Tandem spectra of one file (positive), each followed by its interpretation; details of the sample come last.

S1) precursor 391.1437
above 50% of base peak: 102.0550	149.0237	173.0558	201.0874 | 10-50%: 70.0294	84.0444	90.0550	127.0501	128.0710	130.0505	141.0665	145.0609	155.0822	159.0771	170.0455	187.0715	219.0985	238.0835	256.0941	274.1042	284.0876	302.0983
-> Low-mass fragments fit 173.0558 C6H9N2O4+, 159.0771 C6H11N2O3+, 155.0822 C7H11N2O2+, 145.0609 C5H9N2O3+, 141.0665 C6H9N2O2+, 130.0505 C5H8NO3+, 128.0710 C6H10NO2+, 127.0501 C5H7N2O2+, 102.0550 C4H8NO2+, 90.0550 C3H8NO2+, 84.0444 C4H6NO+, 70.0294 C3H4NO+. No confident formula. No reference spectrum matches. Eluted at 0.7 min.

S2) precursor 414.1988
above 50% of base peak: 70.0655 [C4H8N+] | 10-50%: 86.0602 [C4H8NO+]	127.0867 [C6H11N2O+]	155.0816 [C7H11N2O2+]	189.0872 [C7H13N2O4+]	286.1401 [C12H20N3O5+] | below 10%: 171.0772 [C7H11N2O3+]	226.1189 [C10H16N3O3+]	229.1187 [C10H17N2O4+]	244.1298 [C10H18N3O4+]	260.1251 [C10H18N3O5+]	414.1963 [precursor]
-> Likely formula C17H27N5O7 ([M+H]+, ion C17H28N5O7+). (p = 0.89). Eluted at 0.8 min.

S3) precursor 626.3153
above 50% of base peak: 70.0655 [C4H8N+] | 10-50%: 86.0602 [C4H8NO+]	127.0867 [C6H11N2O+]	155.0816 [C7H11N2O2+]	171.0766 [C7H11N2O3+]	189.0872 [C7H13N2O4+]	203.1026 [C8H15N2O4+]	286.1400 [C12H20N3O5+]	456.2092 [C19H30N5O8+]	470.2258 [C20H32N5O8+] | below 10%: 72.0810 [C4H10N+]	142.0501	143.0816 [C6H11N2O2+]	143.1182 [C7H15N2O+]	211.1078	260.1247	268.1299	373.1714 [C15H25N4O7+]
-> Likely formula C27H43N7O10 ([M+H]+, ion C27H44N7O10+). (p = 0.83). Eluted at 0.7 min.

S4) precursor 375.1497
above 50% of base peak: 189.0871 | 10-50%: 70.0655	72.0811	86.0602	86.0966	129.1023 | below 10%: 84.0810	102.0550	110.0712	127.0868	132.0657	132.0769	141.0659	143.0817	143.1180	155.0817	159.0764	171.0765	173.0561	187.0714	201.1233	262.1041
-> Low-mass fragments fit 159.0764 C6H11N2O3+, 141.0659 C6H9N2O2+, 132.0657 C5H10NO3+, 129.1023 C6H13N2O+, 127.0868 C6H11N2O+, 102.0550 C4H8NO2+, 86.0966 C5H12N+, 86.0602 C4H8NO+, 84.0810 C5H10N+, 72.0811 C4H10N+, 70.0655 C4H8N+. No confident formula. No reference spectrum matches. Eluted at 0.6 min.

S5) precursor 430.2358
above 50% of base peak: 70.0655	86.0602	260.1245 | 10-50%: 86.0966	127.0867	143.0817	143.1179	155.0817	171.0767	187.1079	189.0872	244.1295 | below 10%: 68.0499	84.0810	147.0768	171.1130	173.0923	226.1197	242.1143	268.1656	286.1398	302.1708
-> Low-mass fragments fit 171.0767 C7H11N2O3+, 155.0817 C7H11N2O2+, 147.0768 C5H11N2O3+, 143.1179 C7H15N2O+, 143.0817 C6H11N2O2+, 127.0867 C6H11N2O+, 86.0966 C5H12N+, 86.0602 C4H8NO+, 70.0655 C4H8N+. Candidate ion formulas, none certain: C20H36N3O5S+ (score 0.13, explains 100%). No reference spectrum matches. Eluted at 0.7 min.

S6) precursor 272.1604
above 50% of base peak: 70.0655 [C4H8N+]	127.0867 [C6H11N2O+] | 10-50%: 72.0811 [C4H10N+]	116.0707 [C5H10NO2+]	155.0816 [C7H11N2O2+]	173.0922 [C7H13N2O3+ loss of C5H9NO]	175.1192	215.1394 [C10H19N2O3+ loss of C2H3NO] | below 10%: 169.1336 [C9H17N2O+]
-> Tentatively Gly-Pro-Val, CC(C)C(NC(=O)C1CCCN1C(=O)CN)C(=O)O or a related isomer (C12H21N3O4, [M+H]+). (p = 0.67). Eluted at 0.7 min.
Chance of each structure for C12H21N3O4 [M+H]+: Gly-Pro-Val, CC(C)C(NC(=O)C1CCCN1C(=O)CN)C(=O)O: 67%; none of these: 33%

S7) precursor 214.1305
above 50% of base peak: 128.9509	155.0816 [C7H11N2O2+ loss of CH5N3]	214.1308 [precursor] | 10-50%: 127.0867 [C6H11N2O+ loss of C2H5N3O]	138.0218	146.9615	197.1049 | below 10%: 60.0561	70.0656 [C4H8N+]	72.0812 [C4H10N+]	88.9687	98.9845	105.9349	113.9637	115.0870	131.9303	149.9411	149.9608	154.0978 [C7H12N3O+ loss of CH4N2O]	168.0328	172.1086 [C7H14N3O2+ loss of CH2N2]	172.9769
-> Likely formula C8H15N5O2 ([M+H]+, ion C8H16N5O2+). Class: Carboxylic acids and derivatives. This scan alone may not settle the call. (p = 0.87). Eluted at 0.7 min.
Chance of each structure for C8H15N5O2 [M+H]+: 2-[3-[(2S)-3,6-dioxopiperazin-2-yl]propyl]guanidine, NC(N)=NCCCC1NC(=O)CNC1=O: 33%; CNC(=O)C(CCCN=C(N)N)N=C=O: 5%; none of these: 62%

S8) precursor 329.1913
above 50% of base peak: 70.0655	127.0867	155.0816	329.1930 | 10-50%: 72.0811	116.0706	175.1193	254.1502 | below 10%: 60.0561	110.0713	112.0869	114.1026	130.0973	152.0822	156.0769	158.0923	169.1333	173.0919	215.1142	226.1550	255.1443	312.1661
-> Low-mass fragments fit 158.0923 C6H12N3O2+, 155.0816 C7H11N2O2+, 130.0973 C5H12N3O+, 127.0867 C6H11N2O+, 116.0706 C5H10NO2+, 114.1026 C5H12N3+, 112.0869 C5H10N3+, 110.0713 C5H8N3+, 72.0811 C4H10N+, 70.0655 C4H8N+. No confident formula. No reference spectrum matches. Eluted at 0.7 min.

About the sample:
Organism or sample type: Paenibacillus polymyxa
MS platform: Q Exactive
This injection: method: C18 positive mode Q Exactive; material: spent coffee grounds; time: 8 days; extract: methanol-water 4:1; treatment: inoculated with Paenibacillus
Project: Paenibacillus in spent coffee grounds
